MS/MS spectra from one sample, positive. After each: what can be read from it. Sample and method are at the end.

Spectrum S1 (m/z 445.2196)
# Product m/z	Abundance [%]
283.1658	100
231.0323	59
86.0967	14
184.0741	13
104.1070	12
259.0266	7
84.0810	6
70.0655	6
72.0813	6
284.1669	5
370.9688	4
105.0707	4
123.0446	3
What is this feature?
By mass alone: 104.1070 C5H14NO+, 86.0967 C5H12N+, 84.0810 C5H10N+, 72.0813 C4H10N+, 70.0655 C4H8N+. No confident formula. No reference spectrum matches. Retention time: 143 s.

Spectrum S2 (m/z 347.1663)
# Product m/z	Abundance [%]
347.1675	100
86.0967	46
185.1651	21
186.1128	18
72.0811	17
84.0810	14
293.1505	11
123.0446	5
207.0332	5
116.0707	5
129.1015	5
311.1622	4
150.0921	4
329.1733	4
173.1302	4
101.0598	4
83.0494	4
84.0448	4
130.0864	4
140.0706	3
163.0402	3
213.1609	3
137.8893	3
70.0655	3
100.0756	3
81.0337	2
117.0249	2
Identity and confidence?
By mass alone: 140.0706 C7H10NO2+, 130.0864 C6H12NO2+, 123.0446 C7H7O2+, 116.0707 C5H10NO2+, 101.0598 C5H9O2+, 100.0756 C5H10NO+, 86.0967 C5H12N+, 84.0810 C5H10N+, 84.0448 C4H6NO+, 83.0494 C5H7O+, 81.0337 C5H5O+, 72.0811 C4H10N+, 70.0655 C4H8N+. Often a marker: 86.0967 (leucine or isoleucine immonium), 84.0810 (lysine or pipecolate immonium); isomers are possible. Formula candidates: C11H27N2O10+ (score 0.13, explains 72%). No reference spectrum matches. Retention time: 34 s.

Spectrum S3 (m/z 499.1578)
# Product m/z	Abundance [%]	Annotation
499.1601	100	C21H32KO11+ precursor
337.1051	83	C15H22KO6+
315.1919	11
89.0598	6	C4H9O2+
137.0599	6	C8H9O2+
231.0538	6
70.0656	4
116.0701	4
184.0738	4
287.0807	3
87.0443	3	C4H7O2+
181.0488	3
97.0653	3
104.9703	3
213.0434	3
260.1398	3
123.0443	3
350.3853	3
104.1072	3
344.1726	3
123.9916	3
127.9418	3
86.0965	3
223.7537	3
372.1187	3
216.0585	3
99.0450	2
What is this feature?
Tentatively CC(CCc1ccc(O)cc1)OC1OC(COC2OCC(O)(CO)C2O)C(O)C(O)C1O or a related isomer (C21H32O11, [M+K]+). This ion alone may not settle the call. Retention time: 162 s.

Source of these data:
Organism or sample type: Homo sapiens
MS platform: Q Exactive
Sample metadata: swab type: S3; extract: 100% water; method: C18 RP-UHPLC Q Exactive positive; material: feces
Title: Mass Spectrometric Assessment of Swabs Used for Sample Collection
Tags: Swab, metabolomics, GNPS, feces
